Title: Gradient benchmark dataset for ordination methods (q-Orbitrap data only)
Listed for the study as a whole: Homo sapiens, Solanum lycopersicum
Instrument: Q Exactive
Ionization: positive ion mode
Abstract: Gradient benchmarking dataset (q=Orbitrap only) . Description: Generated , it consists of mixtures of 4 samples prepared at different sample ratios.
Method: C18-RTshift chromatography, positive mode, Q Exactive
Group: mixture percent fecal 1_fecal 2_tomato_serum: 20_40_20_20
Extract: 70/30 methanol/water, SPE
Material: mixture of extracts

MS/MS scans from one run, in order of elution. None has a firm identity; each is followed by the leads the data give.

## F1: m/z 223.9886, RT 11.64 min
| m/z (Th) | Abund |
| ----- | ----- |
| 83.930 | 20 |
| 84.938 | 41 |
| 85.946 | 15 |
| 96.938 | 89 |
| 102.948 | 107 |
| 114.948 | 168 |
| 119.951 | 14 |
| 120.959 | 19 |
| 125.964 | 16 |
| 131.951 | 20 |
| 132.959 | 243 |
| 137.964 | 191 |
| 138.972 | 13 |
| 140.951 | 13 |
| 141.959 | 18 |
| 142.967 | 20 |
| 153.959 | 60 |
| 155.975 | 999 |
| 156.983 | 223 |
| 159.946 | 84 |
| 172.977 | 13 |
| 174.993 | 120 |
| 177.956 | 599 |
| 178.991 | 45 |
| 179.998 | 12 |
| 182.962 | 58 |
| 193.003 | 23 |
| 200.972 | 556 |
Reads as inorganic or metal-containing ion. (p = 0.80)

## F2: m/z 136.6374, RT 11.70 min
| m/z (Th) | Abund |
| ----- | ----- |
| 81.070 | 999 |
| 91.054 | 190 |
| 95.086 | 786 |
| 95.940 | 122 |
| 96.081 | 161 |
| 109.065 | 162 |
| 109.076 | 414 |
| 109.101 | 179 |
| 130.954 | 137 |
No confident formula. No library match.

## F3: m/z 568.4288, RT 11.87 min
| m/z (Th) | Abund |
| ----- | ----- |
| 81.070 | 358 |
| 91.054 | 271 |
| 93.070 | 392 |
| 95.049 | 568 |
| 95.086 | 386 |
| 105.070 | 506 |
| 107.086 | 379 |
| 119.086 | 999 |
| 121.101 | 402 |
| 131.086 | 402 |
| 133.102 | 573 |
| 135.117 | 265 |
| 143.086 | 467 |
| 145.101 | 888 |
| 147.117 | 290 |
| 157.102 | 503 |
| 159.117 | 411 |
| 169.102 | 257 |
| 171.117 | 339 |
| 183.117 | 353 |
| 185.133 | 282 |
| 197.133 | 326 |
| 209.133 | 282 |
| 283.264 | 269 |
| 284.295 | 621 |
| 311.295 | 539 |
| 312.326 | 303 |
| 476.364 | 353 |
By mass alone: 171.117 C13H15+, 169.102 C13H13+, 159.117 C12H15+, 157.102 C12H13+, 147.117 C11H15+, 145.101 C11H13+, 143.086 C11H11+, 131.086 C10H11+, 119.086 C9H11+, 107.086 C8H11+, 105.070 C8H9+, 95.086 C7H11+, 95.049 C6H7O+, 93.070 C7H9+, 91.054 C7H7+, 81.070 C6H9+. Ranked ion formulas (unconfirmed): C36H59NO2P+ (score 0.27, explains 100%). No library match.

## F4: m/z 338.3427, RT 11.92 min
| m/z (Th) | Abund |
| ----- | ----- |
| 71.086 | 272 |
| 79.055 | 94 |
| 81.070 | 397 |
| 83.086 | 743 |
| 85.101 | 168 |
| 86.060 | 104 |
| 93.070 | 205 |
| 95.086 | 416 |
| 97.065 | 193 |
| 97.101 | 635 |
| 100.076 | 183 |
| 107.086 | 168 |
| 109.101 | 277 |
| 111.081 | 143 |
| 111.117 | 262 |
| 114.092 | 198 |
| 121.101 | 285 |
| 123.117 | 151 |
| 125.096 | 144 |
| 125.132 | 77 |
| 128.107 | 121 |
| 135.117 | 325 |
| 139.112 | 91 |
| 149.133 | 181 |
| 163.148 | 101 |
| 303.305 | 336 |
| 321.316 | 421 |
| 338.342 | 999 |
Likely formula C22H43NO ([M+H]+, ion C22H44NO+). Likely class: Fatty Acyls. (p = 0.98).
Fragment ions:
m/z 338.342 precursor
m/z 321.316 C22H41O+
m/z 303.305 C22H39+
m/z 163.148 C12H19+
m/z 149.133 C11H17+
m/z 139.112 C9H15O+
m/z 128.107 C7H14NO+
m/z 125.132 C9H17+
m/z 125.096 C8H13O+
m/z 123.117 C9H15+
m/z 114.092 C6H12NO+
m/z 111.117 C8H15+
m/z 111.081 C7H11O+
m/z 109.101 C8H13+
m/z 107.086 C8H11+
m/z 100.076 C5H10NO+
m/z 97.101 C7H13+
m/z 97.065 C6H9O+
m/z 95.086 C7H11+
m/z 93.070 C7H9+
m/z 86.060 C4H8NO+
m/z 85.101 C6H13+
m/z 83.086 C6H11+
m/z 81.070 C6H9+
m/z 79.055 C6H7+
m/z 71.086 C5H11+

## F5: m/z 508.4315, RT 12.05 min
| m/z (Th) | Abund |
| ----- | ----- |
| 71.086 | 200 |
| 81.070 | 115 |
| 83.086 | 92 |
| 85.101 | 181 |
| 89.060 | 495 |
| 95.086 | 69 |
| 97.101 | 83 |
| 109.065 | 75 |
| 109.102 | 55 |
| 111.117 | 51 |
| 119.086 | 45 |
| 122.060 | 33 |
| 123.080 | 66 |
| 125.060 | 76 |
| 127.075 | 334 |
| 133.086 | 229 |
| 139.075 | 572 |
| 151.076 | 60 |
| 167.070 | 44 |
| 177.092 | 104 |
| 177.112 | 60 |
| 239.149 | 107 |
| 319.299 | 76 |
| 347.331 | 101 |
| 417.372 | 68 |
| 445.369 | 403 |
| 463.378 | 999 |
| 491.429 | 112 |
By mass alone: 127.075 C7H11O2+, 125.060 C7H9O2+, 123.080 C8H11O+, 111.117 C8H15+, 109.102 C8H13+, 109.065 C7H9O+, 97.101 C7H13+, 95.086 C7H11+, 89.060 C4H9O2+, 85.101 C6H13+, 83.086 C6H11+, 81.070 C6H9+, 71.086 C5H11+. No confident formula. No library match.

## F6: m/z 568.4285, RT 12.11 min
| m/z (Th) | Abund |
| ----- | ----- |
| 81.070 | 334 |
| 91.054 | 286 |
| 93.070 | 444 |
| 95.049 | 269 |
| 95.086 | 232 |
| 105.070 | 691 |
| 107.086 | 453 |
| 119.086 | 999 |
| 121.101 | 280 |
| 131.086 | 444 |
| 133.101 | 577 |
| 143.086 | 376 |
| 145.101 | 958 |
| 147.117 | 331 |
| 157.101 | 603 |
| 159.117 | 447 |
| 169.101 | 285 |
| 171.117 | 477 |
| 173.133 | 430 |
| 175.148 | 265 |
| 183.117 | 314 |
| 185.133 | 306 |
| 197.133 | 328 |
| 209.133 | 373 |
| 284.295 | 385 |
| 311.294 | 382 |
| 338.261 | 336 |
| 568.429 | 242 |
By mass alone: 173.133 C13H17+, 171.117 C13H15+, 169.101 C13H13+, 159.117 C12H15+, 157.101 C12H13+, 147.117 C11H15+, 145.101 C11H13+, 143.086 C11H11+, 131.086 C10H11+, 119.086 C9H11+, 107.086 C8H11+, 105.070 C8H9+, 95.086 C7H11+, 95.049 C6H7O+, 93.070 C7H9+, 91.054 C7H7+, 81.070 C6H9+. Ranked ion formulas (unconfirmed): C36H59NO2P+ (score 0.17, explains 100%). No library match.

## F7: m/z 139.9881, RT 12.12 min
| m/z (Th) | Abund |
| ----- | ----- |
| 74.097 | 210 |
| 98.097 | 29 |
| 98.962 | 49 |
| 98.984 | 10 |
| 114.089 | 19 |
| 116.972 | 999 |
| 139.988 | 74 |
Reads as inorganic or metal-containing ion. This scan alone may not settle the call. (p = 0.78)

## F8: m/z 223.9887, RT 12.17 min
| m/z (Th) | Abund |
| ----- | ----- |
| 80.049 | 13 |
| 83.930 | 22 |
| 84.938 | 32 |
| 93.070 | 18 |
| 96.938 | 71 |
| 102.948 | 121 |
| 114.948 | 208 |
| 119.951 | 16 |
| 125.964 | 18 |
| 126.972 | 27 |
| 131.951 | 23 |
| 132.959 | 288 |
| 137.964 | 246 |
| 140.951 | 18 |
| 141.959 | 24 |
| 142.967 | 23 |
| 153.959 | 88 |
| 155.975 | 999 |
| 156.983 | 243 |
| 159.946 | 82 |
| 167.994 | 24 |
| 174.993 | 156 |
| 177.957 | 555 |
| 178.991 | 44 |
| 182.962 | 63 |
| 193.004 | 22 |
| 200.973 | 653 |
Reads as inorganic or metal-containing ion. (p = 0.80)

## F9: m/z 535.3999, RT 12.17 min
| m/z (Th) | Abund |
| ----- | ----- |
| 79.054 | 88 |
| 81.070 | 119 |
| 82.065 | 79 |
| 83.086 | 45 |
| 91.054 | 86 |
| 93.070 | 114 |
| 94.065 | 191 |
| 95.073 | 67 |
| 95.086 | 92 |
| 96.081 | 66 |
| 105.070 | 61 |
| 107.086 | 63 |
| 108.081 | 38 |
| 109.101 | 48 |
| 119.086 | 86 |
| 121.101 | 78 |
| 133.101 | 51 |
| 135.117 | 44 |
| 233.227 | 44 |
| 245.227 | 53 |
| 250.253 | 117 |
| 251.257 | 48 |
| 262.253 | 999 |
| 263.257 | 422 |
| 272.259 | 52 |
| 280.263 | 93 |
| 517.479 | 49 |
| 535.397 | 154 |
By mass alone: 119.086 C9H11+, 107.086 C8H11+, 105.070 C8H9+, 96.081 C6H10N+, 95.086 C7H11+, 94.065 C6H8N+, 93.070 C7H9+, 91.054 C7H7+, 82.065 C5H8N+, 81.070 C6H9+, 79.054 C6H7+. No confident formula. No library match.

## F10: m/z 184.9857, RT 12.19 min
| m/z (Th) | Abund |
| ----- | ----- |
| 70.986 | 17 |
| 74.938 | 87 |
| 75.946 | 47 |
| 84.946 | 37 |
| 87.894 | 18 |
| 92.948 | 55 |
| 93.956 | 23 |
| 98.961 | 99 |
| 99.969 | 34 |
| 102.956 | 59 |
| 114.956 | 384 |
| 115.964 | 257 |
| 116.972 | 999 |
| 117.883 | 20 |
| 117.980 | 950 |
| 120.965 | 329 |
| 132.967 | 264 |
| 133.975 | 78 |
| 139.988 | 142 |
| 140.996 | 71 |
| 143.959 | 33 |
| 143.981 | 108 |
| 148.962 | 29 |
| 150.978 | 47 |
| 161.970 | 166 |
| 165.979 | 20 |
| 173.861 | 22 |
Reads as inorganic or metal-containing ion. (p = 0.80)

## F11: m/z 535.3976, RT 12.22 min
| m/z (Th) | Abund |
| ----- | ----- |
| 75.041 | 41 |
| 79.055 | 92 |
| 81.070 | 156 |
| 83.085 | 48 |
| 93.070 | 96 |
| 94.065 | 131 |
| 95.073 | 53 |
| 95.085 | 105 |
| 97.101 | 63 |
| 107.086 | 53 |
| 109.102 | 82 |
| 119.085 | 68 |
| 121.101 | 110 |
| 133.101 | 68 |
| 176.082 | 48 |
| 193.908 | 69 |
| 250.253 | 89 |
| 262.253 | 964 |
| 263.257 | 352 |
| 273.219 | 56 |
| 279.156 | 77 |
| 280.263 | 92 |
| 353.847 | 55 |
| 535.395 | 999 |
By mass alone: 119.085 C9H11+, 109.102 C8H13+, 97.101 C7H13+, 95.085 C7H11+, 94.065 C6H8N+, 93.070 C7H9+, 81.070 C6H9+, 79.055 C6H7+. No confident formula. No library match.

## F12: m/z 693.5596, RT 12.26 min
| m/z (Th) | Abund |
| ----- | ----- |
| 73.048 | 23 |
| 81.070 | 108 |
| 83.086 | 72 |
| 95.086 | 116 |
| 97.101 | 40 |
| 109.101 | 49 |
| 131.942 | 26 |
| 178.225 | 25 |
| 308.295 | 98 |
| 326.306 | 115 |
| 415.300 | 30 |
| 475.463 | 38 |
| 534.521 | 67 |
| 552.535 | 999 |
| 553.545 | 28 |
By mass alone: 95.086 C7H11+, 83.086 C6H11+, 81.070 C6H9+. No confident formula. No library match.

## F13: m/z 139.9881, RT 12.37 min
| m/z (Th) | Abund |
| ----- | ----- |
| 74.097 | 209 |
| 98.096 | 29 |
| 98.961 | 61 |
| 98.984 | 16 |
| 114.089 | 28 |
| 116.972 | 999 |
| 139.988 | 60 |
Reads as inorganic or metal-containing ion. This scan alone may not settle the call. (p = 0.78)

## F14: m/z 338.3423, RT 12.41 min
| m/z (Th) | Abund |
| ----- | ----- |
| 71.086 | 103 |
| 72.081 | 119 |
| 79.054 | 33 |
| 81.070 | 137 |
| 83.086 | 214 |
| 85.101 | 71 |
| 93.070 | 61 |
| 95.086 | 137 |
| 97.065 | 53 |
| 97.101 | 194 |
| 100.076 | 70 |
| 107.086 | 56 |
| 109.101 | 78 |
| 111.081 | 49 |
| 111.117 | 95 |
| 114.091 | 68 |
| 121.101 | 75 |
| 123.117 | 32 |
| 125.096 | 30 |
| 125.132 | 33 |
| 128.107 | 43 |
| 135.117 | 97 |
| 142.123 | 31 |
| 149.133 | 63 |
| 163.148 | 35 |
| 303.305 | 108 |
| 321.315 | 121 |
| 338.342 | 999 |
Likely formula C22H43NO ([M+H]+, ion C22H44NO+). Likely class: Fatty Acyls. (p = 0.97).
Fragment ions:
m/z 338.342 precursor
m/z 321.315 C22H41O+
m/z 303.305 C22H39+
m/z 163.148 C12H19+
m/z 149.133 C11H17+
m/z 142.123 C8H16NO+
m/z 128.107 C7H14NO+
m/z 125.132 C9H17+
m/z 125.096 C8H13O+
m/z 123.117 C9H15+
m/z 114.091 C6H12NO+
m/z 111.117 C8H15+
m/z 111.081 C7H11O+
m/z 109.101 C8H13+
m/z 107.086 C8H11+
m/z 100.076 C5H10NO+
m/z 97.101 C7H13+
m/z 97.065 C6H9O+
m/z 95.086 C7H11+
m/z 93.070 C7H9+
m/z 85.101 C6H13+
m/z 83.086 C6H11+
m/z 81.070 C6H9+
m/z 79.054 C6H7+
m/z 72.081 C4H10N+
m/z 71.086 C5H11+

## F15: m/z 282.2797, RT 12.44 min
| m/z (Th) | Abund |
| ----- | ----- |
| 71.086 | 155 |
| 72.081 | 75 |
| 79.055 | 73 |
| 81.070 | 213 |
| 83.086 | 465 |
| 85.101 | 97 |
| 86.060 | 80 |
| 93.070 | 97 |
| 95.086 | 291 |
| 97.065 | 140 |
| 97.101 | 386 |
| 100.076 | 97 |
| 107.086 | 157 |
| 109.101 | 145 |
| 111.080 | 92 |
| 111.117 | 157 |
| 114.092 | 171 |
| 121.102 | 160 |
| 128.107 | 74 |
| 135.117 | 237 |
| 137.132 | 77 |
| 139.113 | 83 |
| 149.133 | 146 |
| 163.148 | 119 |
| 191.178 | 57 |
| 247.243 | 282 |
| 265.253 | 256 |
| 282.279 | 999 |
Tentatively the lipid FA 18:1 amide (C18H35NO, [M+H]+). (p = 0.52).
Fragment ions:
m/z 282.279 precursor
m/z 265.253 C18H33O+
m/z 247.243 C18H31+
m/z 149.133 C11H17+
m/z 139.113 C9H15O+
m/z 137.132 C10H17+
m/z 128.107 C7H14NO+
m/z 114.092 C6H12NO+
m/z 111.117 C8H15+
m/z 111.080 C7H11O+
m/z 109.101 C8H13+
m/z 107.086 C8H11+
m/z 100.076 C5H10NO+
m/z 97.101 C7H13+
m/z 97.065 C6H9O+
m/z 95.086 C7H11+
m/z 93.070 C7H9+
m/z 86.060 C4H8NO+
m/z 85.101 C6H13+
m/z 83.086 C6H11+
m/z 81.070 C6H9+
m/z 79.055 C6H7+
m/z 72.081 C4H10N+
m/z 71.086 C5H11+
